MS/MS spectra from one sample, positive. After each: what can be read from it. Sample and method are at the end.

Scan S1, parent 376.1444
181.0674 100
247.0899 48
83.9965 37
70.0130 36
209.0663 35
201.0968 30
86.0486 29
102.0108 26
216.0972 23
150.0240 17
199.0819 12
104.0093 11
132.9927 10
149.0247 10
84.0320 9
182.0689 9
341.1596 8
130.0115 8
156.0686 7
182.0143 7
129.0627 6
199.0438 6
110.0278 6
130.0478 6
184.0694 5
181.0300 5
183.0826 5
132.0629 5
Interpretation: Formula: undetermined. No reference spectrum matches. Elutes at 43 s.

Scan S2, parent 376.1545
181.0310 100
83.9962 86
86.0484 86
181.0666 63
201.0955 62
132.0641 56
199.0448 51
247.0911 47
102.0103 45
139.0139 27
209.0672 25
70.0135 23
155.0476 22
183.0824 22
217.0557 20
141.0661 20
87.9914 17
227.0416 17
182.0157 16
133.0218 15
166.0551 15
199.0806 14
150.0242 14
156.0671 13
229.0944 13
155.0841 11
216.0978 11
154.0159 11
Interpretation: By mass alone: 132.0641 C5H10NO3+. Formula: undetermined. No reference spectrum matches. Elutes at 47 s.

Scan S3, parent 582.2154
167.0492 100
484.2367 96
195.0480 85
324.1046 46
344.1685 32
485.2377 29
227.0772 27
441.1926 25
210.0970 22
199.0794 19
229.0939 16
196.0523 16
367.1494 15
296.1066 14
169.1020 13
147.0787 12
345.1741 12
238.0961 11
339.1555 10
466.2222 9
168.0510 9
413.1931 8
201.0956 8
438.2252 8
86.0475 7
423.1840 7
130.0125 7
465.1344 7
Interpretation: Mass differences fit H3PO4 to 484.2367, C2H8NO4P to 441.1926. By mass alone: 169.1020 C13H13+. Formula: undetermined. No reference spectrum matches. Elutes at 68 s.

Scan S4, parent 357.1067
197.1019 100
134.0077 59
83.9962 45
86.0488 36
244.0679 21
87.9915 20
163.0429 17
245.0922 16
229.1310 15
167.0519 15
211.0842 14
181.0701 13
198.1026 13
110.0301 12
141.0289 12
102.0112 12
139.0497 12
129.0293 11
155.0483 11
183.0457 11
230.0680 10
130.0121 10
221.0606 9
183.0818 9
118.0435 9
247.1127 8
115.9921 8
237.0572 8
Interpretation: By mass alone: 141.0289 C5H5N2O3+. Ranked ion formulas (unconfirmed): C16H16F3N2O4+ (92% of fragment height). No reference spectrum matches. Elutes at 90 s.

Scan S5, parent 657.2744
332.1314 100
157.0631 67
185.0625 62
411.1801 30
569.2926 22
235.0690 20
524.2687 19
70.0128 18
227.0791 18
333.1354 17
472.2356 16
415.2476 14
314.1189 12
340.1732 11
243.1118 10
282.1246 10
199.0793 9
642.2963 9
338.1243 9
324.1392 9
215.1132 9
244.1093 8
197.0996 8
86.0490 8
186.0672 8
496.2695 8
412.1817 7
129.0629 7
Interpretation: Formula: undetermined. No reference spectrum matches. Elutes at 144 s.

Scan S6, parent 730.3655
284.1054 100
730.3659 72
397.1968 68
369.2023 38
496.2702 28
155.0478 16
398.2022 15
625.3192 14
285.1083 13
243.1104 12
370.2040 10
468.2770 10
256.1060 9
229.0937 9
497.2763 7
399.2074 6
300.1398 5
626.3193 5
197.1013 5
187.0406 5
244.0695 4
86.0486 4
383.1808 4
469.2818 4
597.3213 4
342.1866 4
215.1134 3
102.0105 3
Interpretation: Ranked ion formulas (unconfirmed): C33H57NNaO15+ (100% of fragment height). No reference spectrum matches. Elutes at 146 s.

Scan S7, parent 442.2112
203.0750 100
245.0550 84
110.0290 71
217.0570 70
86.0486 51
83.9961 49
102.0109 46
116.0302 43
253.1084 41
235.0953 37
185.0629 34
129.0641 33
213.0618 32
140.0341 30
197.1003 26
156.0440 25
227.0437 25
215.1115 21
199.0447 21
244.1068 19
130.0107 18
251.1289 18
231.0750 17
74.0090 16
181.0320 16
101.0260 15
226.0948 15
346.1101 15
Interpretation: By mass alone: 140.0341 C6H6NO3+. Formula: undetermined. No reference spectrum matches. Elutes at 155 s.

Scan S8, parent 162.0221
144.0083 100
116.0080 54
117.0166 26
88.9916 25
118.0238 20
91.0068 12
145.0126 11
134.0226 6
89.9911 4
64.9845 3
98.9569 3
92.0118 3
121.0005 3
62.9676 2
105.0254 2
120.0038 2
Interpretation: Likely magnesium adduct ion: MgC7H8NS+. Elutes at 177 s.

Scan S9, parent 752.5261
597.4863 100
695.4644 91 C37H69NaO8P+ (C3H7N lost)
575.4998 74
598.4873 38
696.4680 38
120.9256 37
752.5271 36 precursor
576.5052 31
177.9936 19
577.5101 14
599.4922 12
697.4764 8
346.7726 7
237.1958 6
589.5143 6
519.2617 6
413.2018 6
265.2331 5
163.9769 5
749.5054 4
184.8576 4
194.9766 4
612.5020 4
242.8237 4
109.0564 4
369.7890 4
446.7049 4
209.9175 3
Interpretation: Best ion formula, uncertain: C40H76NNaO8P+. Elutes at 554 s.

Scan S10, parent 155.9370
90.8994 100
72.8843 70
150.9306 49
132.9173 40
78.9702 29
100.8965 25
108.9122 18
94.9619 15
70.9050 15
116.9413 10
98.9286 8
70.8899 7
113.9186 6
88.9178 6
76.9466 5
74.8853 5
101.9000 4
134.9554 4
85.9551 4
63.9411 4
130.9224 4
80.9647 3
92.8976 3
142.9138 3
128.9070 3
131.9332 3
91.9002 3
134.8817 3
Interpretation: Likely inorganic or metal-containing ion. Elutes at 601 s.

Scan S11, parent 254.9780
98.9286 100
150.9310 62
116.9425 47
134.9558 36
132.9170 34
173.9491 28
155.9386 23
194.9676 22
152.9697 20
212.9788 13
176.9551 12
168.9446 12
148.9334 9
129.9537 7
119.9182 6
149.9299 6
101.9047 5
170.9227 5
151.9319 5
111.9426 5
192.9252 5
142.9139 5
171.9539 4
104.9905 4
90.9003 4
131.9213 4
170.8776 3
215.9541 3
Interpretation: Likely inorganic or metal-containing ion. Elutes at 602 s.

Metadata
Organism or sample type: Pseudomonas fluorescens
MS platform: impact HD
Preparation in this study: Culture extracts by C18 SPE, resuspended in 80% methanol with amitriptyline standard; UltiMate 3000 UPLC, Kinetex C18 column (50x2.1 mm), Maxis Q-TOF, ESI positive, 5-100% acetonitrile gradient.
Sample: medium: DSMZ medium 830; setting: growth temperature 30 C; strain: DSM 106121; extract: water
Data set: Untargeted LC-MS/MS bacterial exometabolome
Tags: Natural products
Accession: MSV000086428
